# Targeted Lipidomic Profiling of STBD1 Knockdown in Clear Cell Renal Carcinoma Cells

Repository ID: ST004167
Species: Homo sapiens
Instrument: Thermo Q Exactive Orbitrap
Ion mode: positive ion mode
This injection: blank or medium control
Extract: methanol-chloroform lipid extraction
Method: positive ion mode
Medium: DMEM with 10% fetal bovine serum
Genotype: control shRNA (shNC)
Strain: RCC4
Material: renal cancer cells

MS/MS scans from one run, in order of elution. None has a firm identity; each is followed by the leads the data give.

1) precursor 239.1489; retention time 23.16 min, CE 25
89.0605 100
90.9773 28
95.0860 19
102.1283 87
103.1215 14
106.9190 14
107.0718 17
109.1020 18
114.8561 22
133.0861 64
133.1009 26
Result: Tentatively pentaethylene glycol, OCCOCCOCCOCCOCCO (C10H22O6, [M+H]+). Estimated probability 0.51. The spectrum may be mixed.
Candidates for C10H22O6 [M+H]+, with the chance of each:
  pentaethylene glycol, OCCOCCOCCOCCOCCO: 0.51
  other: 0.49
Assigned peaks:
  133.0861 C6H13O3+ loss of C4H10O3
  109.1020 C8H13+ loss of C2H10O6
  107.0718 C4H11O3+ loss of C6H12O3
  95.0860 C7H11+ loss of C3H12O6
  89.0605 C4H9O2+ loss of C6H14O4

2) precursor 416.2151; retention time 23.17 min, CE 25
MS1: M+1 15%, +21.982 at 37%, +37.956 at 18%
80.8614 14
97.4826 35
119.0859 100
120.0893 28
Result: Best ion formula, uncertain: C24H31O6+. The selected precursor is its M+1 isotope peak. Estimated probability 0.90.

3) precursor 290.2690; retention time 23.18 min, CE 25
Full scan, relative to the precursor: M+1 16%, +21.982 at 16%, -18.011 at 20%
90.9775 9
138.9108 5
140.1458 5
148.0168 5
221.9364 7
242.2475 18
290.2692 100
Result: Best ion formula, uncertain: C16H36NO3+. A better scan would help confirm this.

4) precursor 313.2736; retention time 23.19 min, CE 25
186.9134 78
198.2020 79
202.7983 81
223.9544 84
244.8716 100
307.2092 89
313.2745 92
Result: Composition C19H37O3+; not identified further. A better scan would help confirm this. Some main peaks are unassigned, so the spectrum may be mixed. The spectrum may be mixed.

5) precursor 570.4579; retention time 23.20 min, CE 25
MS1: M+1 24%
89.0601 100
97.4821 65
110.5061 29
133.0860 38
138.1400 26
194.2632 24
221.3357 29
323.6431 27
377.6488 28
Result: Tentatively CCCCCCCCCCCCCOCCOCCOCCOCCOCCOCCOCCOCCO or a related isomer (C29H60O9, [M+NH4]+). Some main peaks are unassigned, so the spectrum may be mixed.

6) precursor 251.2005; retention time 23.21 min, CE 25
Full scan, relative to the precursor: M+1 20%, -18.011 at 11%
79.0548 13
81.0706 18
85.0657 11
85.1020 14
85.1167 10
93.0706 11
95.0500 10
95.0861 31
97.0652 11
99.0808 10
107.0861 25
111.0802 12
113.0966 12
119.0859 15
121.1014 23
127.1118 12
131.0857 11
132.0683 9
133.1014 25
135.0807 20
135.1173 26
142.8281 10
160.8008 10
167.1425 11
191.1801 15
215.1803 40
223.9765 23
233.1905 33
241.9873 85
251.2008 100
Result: Composition C16H27O2+; not identified further. Estimated probability 0.91.
Assigned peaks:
  251.2008 C16H27O2+ (precursor)
  233.1905 C16H25O+ loss of H2O
  215.1803 C16H23+ loss of 2 H2O
  191.1801 C14H23+ loss of C2H4O2
  135.1173 C10H15+ loss of C6H12O2
  135.0807 C9H11O+ loss of C7H16O
  133.1014 C10H13+ loss of C6H14O2
  131.0857 C10H11+ loss of C6H16O2
  127.1118 C8H15O+ loss of C8H12O
  121.1014 C9H13+ loss of C7H14O2
  119.0859 C9H11+ loss of C7H16O2
  113.0966 C7H13O+ loss of C9H14O
  111.0802 C7H11O+ loss of C9H16O
  107.0861 C8H11+ loss of C8H16O2
  99.0808 C6H11O+ loss of C10H16O
  97.0652 C6H9O+ loss of C10H18O
  95.0861 C7H11+ loss of C9H16O2
  95.0500 C6H7O+ loss of C10H20O
  93.0706 C7H9+ loss of C9H18O2
  85.1020 C6H13+ loss of C10H14O2
  85.0657 C5H9O+ loss of C11H18O
  81.0706 C6H9+ loss of C10H18O2
  79.0548 C6H7+ loss of C10H20O2

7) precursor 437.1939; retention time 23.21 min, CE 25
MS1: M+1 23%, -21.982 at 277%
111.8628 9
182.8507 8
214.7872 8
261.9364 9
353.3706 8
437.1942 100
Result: Best ion formula, uncertain: C24H30NaO6+. Another ion of the same compound would help confirm this.

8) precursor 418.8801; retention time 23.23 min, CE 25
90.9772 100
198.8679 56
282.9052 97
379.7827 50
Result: Likely inorganic or metal-containing ion. Estimated probability 0.65.

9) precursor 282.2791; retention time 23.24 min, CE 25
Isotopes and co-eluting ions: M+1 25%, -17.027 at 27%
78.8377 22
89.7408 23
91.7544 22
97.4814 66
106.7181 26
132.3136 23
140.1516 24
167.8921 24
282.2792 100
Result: Best ion formula, uncertain: C18H36NO+. A better scan would help confirm this. Some main peaks are unassigned, so the spectrum may be mixed.

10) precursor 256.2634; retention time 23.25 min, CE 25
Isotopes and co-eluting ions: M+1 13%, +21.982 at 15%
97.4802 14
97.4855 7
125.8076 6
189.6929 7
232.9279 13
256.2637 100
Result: Best ion formula, uncertain: C16H34NO+. A better scan would help confirm this.

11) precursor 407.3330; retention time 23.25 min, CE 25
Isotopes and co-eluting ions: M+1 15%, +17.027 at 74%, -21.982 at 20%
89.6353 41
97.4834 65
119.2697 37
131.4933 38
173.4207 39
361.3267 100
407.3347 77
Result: Best ion formula, uncertain: C23H45NNaO3+. The selected precursor is its M+1 isotope peak.

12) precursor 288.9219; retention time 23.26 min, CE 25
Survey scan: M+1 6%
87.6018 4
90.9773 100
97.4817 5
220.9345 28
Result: Likely inorganic or metal-containing ion. A better scan would help confirm this. Estimated probability 0.78.

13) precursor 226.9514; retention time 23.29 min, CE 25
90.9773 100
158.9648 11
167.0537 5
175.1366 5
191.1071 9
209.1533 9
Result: Likely salt cluster ion: C3HO4F3Na3+. Estimated probability 0.97.

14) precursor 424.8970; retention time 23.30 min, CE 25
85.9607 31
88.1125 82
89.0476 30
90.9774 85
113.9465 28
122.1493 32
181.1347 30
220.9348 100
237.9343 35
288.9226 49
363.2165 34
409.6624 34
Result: Likely inorganic or metal-containing ion. Estimated probability 0.65. The spectrum may be mixed.

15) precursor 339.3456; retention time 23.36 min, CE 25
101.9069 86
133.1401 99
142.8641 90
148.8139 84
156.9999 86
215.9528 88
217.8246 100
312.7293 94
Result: Composition C22H44NO+; not identified further. The selected precursor is its M+1 isotope peak.

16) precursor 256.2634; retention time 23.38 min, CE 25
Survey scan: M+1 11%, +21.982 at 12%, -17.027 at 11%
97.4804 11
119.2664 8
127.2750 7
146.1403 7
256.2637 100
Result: Best ion formula, uncertain: C16H34NO+. A better scan would help confirm this.
